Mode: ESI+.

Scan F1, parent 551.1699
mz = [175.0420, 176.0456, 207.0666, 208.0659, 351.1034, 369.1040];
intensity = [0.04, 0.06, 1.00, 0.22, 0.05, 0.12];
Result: Likely formula C26H30O13 ([M+H]+, ion C26H31O13+). Confidence 0.85. It comes off at 248 s.
Annotated peaks: m/z 369.1040 C13H21O12+ (C13H10O lost) | m/z 351.1034 C17H19O8+ | m/z 207.0666 C11H11O4+

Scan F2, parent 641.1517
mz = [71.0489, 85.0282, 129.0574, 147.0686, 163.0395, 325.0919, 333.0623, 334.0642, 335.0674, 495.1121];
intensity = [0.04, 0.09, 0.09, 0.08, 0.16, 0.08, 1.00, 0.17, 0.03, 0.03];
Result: Ion formula probably C31H29O15+. Confidence 0.77. It comes off at 346 s.
Annotated peaks: m/z 325.0919 C15H17O8+ | m/z 163.0395 C9H7O3+ | m/z 85.0282 C4H5O2+ | m/z 71.0489 C4H7O+

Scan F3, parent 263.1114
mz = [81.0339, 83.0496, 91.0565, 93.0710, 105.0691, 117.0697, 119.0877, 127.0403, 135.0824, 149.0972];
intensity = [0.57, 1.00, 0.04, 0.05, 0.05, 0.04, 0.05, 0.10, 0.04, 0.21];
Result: Ion formula probably C11H19O7+. Confidence 0.53. It comes off at 508 s.
Annotated peaks: m/z 149.0972 C10H13O+ (CH6O6 lost) | m/z 127.0403 C6H7O3+ (C5H12O4 lost) | m/z 105.0691 C8H9+ (C3H10O7 lost) | m/z 93.0710 C7H9+ (C4H10O7 lost) | m/z 83.0496 C5H7O+ (C6H12O6 lost) | m/z 81.0339 C5H5O+ (C6H14O6 lost)
Candidates for C11H18O7 [M+H]+, with the chance of each: CC=C(C)C(=O)OC1C(O)C(O)C(O)C(O)C1O (in silico) (0.07) | CC=C(C)C(=O)OCC(O)C(O)C(O)C(O)C=O (0.04) | CC=C(C)C(=O)OCC1OC(O)C(O)C(O)C1O (in silico) (0.03) | something else (0.86)

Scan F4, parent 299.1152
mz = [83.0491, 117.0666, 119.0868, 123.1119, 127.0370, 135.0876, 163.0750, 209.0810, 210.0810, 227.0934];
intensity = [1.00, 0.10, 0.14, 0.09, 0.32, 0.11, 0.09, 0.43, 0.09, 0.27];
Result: Tentatively pentaerythritol triacetate, C=CC(=O)OCC(CO)(COC(=O)C=C)COC(=O)C=C (C14H18O7, [M+H]+). Confidence 0.52. It comes off at 319 s.
Annotated peaks: m/z 227.0934 C11H15O5+ (C3H4O2 lost) | m/z 209.0810 C11H13O4+ (C3H6O3 lost) | m/z 163.0750 C10H11O2+ (C4H8O5 lost) | m/z 127.0370 C6H7O3+ (C8H12O4 lost) | m/z 119.0868 C9H11+ (C5H8O7 lost) | m/z 83.0491 C5H7O+
Candidates for C14H18O7 [M+H]+, with the chance of each: pentaerythritol triacetate, C=CC(=O)OCC(CO)(COC(=O)C=C)COC(=O)C=C (0.52) | something else (0.48)

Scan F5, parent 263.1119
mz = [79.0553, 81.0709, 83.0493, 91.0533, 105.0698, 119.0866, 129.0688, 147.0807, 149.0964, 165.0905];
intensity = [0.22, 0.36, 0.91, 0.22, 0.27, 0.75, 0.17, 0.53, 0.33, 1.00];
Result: Ion formula probably C11H19O7+. Confidence 0.78. It comes off at 637 s.
Annotated peaks: m/z 165.0905 C10H13O2+ (CH6O5 lost) | m/z 149.0964 C10H13O+ (CH6O6 lost) | m/z 147.0807 C10H11O+ (CH8O6 lost) | m/z 129.0688 C10H9+ (CH10O7 lost) | m/z 119.0866 C9H11+ (C2H8O7 lost) | m/z 105.0698 C8H9+ (C3H10O7 lost) | m/z 91.0533 C7H7+ (C4H12O7 lost) | m/z 83.0493 C5H7O+ (C6H12O6 lost) | m/z 81.0709 C6H9+ (C5H10O7 lost) | m/z 79.0553 C6H7+ (C5H12O7 lost)

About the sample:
Species: Eremophila homoplastica
Instrument: micrOTOF-Q II
Preparation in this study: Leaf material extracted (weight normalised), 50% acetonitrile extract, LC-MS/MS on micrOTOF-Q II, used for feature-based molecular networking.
Material: leaf extract
Setting: eremean
Phylogenetic clade: h10
Data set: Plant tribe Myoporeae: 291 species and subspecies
